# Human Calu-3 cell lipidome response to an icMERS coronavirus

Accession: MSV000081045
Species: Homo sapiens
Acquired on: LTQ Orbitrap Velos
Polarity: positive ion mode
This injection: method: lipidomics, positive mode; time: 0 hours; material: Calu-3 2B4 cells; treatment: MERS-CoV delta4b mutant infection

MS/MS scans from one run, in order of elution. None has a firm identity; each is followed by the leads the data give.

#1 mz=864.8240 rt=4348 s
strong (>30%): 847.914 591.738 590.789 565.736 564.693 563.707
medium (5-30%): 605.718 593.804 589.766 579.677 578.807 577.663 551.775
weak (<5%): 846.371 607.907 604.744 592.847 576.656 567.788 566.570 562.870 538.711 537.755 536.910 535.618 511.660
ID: Best ion formula, uncertain: C55H108NO5+. What was isolated is the M+2 isotope of that ion.

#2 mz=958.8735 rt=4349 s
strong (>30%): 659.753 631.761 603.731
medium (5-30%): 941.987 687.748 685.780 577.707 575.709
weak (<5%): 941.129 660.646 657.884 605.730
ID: Ion formula C61H116NO6+; adduct and structure open. A better scan would help confirm this.

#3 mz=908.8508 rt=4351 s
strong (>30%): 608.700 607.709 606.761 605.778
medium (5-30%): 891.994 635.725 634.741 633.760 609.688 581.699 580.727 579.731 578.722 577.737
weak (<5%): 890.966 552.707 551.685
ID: Best ion formula, uncertain: C57H112NO6+. What was isolated is the M+2 isotope of that ion.
